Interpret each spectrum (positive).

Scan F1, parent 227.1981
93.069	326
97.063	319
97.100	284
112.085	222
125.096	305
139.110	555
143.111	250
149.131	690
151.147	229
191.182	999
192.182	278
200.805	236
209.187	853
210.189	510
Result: Precursor loses H2O to 209.187. By mass alone: 97.100 C7H13+. Retention time: 6.5 min.

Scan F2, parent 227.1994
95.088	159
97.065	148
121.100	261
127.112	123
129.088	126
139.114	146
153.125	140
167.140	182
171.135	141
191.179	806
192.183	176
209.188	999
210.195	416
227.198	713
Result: Likely formula C14H26O2 ([M+H]+, ion C14H27O2+). This scan alone may not settle the call. Confidence 0.89. Retention time: 6.5 min.
Fragment ions: 97.065 = C6H9O+; 121.100 = C9H13+; 127.112 = C8H15O+; 191.179 = C14H23+ (2 H2O lost); 209.188 = C14H25O+ (H2O lost); 227.198 = C14H27O2+ precursor

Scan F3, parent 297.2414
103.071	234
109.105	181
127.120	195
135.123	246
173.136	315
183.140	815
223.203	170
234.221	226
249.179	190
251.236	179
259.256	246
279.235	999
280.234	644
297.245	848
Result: Precursor loses CH2O2 to 251.236. Retention time: 6.4 min.

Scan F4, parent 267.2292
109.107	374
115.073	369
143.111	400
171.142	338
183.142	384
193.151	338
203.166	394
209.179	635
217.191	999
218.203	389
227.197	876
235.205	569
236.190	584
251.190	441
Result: Composition C17H31O2+; not identified further. This scan alone may not settle the call. Some main peaks are unassigned, so the spectrum may be mixed. Retention time: 6.5 min.

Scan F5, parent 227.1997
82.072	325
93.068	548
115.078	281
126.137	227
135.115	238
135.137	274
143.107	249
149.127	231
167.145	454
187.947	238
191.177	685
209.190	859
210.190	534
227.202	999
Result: Likely formula C14H26O2 ([M+H]+, ion C14H27O2+). Some main peaks are unassigned, so the spectrum may be mixed. Retention time: 6.4 min.

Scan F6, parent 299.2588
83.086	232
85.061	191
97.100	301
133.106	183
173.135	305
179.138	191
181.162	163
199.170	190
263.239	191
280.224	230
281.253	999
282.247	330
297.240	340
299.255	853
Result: Ion formula probably C18H35O3+. Some main peaks are unassigned, so the spectrum may be mixed. Retention time: 6.6 min.

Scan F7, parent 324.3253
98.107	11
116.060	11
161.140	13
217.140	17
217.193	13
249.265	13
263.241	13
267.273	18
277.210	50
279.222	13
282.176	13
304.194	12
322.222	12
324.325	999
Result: Ion formula probably C21H42NO+. This scan alone may not settle the call. Retention time: 6.5 min.

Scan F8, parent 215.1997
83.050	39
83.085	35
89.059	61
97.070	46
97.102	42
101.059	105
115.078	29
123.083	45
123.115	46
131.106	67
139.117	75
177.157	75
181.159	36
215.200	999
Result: Likely formula C13H26O2 ([M+H]+, ion C13H27O2+). Confidence 0.88. Retention time: 6.6 min.
Fragment ions: 83.050 = C5H7O+; 83.085 = C6H11+; 97.102 = C7H13+; 101.059 = C5H9O2+; 131.106 = C7H15O2+ (C6H12 lost); 181.159 = C12H21O+ (CH6O lost); 215.200 = C13H27O2+ precursor
Candidates for C13H26O2 [M+H]+, with the chance of each: Undecyl acetate, CCCCCCCCCCCOC(C)=O 0.38; hexyl heptanoate, CCCCCCOC(=O)CCCCCC 0.07; Nonyl 2-methylpropanoate, CCCCCCCCCOC(=O)C(C)C 0.06; not listed 0.49

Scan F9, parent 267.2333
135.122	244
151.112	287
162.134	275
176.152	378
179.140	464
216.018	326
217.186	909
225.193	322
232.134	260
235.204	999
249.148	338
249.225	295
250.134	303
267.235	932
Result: By mass alone: 151.112 C10H15O+. Retention time: 6.5 min.

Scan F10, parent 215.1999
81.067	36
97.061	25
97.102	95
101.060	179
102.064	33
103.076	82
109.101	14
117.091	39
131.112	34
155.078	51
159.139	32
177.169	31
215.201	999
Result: Likely formula C13H26O2 ([M+H]+, ion C13H27O2+). This scan alone may not settle the call. Confidence 0.76. Retention time: 6.5 min.
Fragment ions: 97.102 = C7H13+; 101.060 = C5H9O2+; 103.076 = C5H11O2+; 109.101 = C8H13+; 117.091 = C6H13O2+ (C7H14 lost); 215.201 = C13H27O2+ precursor
Candidates for C13H26O2 [M+H]+, with the chance of each: Methyl laurate, CCCCCCCCCCCC(=O)OC 0.23; Undecyl acetate, CCCCCCCCCCCOC(C)=O 0.05; not listed 0.72

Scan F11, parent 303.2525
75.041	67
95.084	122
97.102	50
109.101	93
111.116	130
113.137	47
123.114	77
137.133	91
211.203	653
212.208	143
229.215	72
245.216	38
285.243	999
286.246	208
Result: A weak lead: MG 14:0, C17H34O4, [M+H]+. This scan alone may not settle the call. Confidence 0.53. Retention time: 6.5 min.
Fragment ions: 97.102 = C7H13+; 109.101 = C8H13+; 111.116 = C8H15+; 137.133 = C10H17+; 229.215 = C14H29O2+ (C3H6O2 lost); 285.243 = C17H33O3+ (H2O lost)

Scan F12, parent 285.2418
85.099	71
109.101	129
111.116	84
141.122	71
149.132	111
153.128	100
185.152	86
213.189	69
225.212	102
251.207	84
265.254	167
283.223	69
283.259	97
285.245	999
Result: By mass alone: 153.128 C10H17O+, 111.116 C8H15+, 109.101 C8H13+. Retention time: 6.6 min.

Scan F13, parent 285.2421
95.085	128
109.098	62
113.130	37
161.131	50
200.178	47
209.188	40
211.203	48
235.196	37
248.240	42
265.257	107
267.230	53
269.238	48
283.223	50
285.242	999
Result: Ion formula probably C17H33O3+. Retention time: 6.5 min.

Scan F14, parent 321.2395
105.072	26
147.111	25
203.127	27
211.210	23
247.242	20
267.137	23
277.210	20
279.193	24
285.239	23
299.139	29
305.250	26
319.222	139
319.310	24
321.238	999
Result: Precursor loses C3H6 to 279.193. Tentative formulas, best first: C15H33N2O5+, score 0.19. Retention time: 6.5 min.

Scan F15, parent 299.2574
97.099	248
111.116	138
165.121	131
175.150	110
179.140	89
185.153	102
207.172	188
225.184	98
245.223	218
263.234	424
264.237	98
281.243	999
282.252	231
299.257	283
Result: Composition C18H35O3+; not identified further. Retention time: 6.5 min.

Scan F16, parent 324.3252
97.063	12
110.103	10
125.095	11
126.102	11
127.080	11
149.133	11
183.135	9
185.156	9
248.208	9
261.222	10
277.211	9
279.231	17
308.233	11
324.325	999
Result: Ion formula probably C21H42NO+. This scan alone may not settle the call. Retention time: 6.4 min.

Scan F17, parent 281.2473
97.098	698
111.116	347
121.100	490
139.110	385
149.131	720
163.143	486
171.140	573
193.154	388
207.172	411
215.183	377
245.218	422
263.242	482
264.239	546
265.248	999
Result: By mass alone: 111.116 C8H15+. Retention time: 6.5 min.

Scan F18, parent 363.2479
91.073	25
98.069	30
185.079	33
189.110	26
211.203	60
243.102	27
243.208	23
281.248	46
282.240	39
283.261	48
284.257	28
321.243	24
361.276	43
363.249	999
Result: Ion formula probably C20H36NaO4+. This scan alone may not settle the call. Retention time: 6.5 min.

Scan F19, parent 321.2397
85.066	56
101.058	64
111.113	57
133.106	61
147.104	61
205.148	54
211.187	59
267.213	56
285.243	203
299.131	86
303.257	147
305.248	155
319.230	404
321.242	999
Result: Ion formula probably C20H33O3+. This scan alone may not settle the call. Retention time: 6.6 min.

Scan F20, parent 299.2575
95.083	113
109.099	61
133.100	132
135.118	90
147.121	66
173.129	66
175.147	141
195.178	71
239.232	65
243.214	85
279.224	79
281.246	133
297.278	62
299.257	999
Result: Composition C18H35O3+; not identified further. Retention time: 6.6 min.

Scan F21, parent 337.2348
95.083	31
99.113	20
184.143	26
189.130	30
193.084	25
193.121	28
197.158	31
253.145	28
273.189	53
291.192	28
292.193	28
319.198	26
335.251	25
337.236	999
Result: Ion formula probably C20H33O4+. This scan alone may not settle the call. Retention time: 6.5 min.

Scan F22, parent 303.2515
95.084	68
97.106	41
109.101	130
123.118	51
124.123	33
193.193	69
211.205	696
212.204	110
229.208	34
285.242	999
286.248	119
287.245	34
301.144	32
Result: A weak lead: MG 14:0, C17H34O4, [M+H]+. This scan alone may not settle the call. Confidence 0.51. Retention time: 6.4 min.
Fragment ions: 109.101 = C8H13+; 123.118 = C9H15+; 211.205 = C14H27O+ (C3H8O3 lost); 285.242 = C17H33O3+ (H2O lost)

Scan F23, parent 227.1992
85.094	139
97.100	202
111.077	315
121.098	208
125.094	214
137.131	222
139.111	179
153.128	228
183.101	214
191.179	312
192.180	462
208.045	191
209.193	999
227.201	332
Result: Likely formula C14H26O2 ([M+H]+, ion C14H27O2+). Some main peaks are unassigned, so the spectrum may be mixed. Retention time: 6.5 min.

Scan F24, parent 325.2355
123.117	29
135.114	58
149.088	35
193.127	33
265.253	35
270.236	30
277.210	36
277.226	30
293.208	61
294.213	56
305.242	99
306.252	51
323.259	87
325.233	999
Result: Precursor loses CH4O to 293.208. By mass alone: 123.117 C9H15+. Retention time: 6.6 min.

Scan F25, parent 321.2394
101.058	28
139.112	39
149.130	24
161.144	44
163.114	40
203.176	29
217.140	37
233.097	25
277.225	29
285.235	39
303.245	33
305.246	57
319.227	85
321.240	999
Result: Ion formula probably C20H33O3+. This scan alone may not settle the call. Retention time: 6.5 min.

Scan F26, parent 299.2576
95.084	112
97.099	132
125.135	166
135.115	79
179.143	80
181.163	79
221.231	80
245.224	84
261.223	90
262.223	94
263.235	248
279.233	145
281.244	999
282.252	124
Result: Composition C18H35O3+; not identified further. This scan alone may not settle the call. Retention time: 6.5 min.

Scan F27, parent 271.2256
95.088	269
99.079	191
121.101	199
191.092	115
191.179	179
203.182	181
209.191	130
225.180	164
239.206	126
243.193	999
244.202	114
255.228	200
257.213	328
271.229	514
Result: Ion formula probably C16H31O3+. Confidence 0.83. Retention time: 6.6 min.
Fragment ions: 121.101 = C9H13+; 191.179 = C14H23+ (C2H8O3 lost); 209.191 = C14H25O+ (C2H6O2 lost); 243.193 = C14H27O3+ (C2H4 lost); 257.213 = C15H29O3+ (CH2 lost); 271.229 = C16H31O3+ precursor

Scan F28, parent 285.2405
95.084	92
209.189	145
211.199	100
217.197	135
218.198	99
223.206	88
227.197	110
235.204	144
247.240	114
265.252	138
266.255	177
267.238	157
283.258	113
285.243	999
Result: Composition C17H33O3+; not identified further. This scan alone may not settle the call. Retention time: 6.5 min.

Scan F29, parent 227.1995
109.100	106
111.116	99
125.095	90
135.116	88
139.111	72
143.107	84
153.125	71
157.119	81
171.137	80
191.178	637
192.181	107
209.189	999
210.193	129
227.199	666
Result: [M+H]+ of C14H26O2; a weak lead is delta-Tetradecalactone, CCCCCCCCCC1CCCC(=O)O1 or something close to it. Confidence 0.51. Retention time: 6.6 min.
Fragment ions: 111.116 = C8H15+; 125.095 = C8H13O+; 139.111 = C9H15O+ (C5H12O lost); 143.107 = C8H15O2+ (C6H12 lost); 171.137 = C10H19O2+ (C4H8 lost); 191.178 = C14H23+ (2 H2O lost); 209.189 = C14H25O+ (H2O lost); 227.199 = C14H27O2+ precursor
Candidates for C14H26O2 [M+H]+, with the chance of each: delta-Tetradecalactone, CCCCCCCCCC1CCCC(=O)O1 0.36; gamma-Tetradecalactone, CCCCCCCCCCC1CCC(=O)O1 0.07; 8-heptyloxocan-2-one, CCCCCCCC1CCCCCC(=O)O1 0.04; not listed 0.53

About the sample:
Sample origin: Homo sapiens
Mass spectrometer: maXis
Preparation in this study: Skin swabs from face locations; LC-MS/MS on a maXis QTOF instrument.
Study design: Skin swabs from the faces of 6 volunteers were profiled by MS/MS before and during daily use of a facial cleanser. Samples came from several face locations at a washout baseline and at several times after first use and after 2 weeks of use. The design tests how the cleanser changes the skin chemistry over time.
This injection: treatment: Colgate facial cleanser; material: facial skin swab; time: day 1, 4 hours after first use
Title: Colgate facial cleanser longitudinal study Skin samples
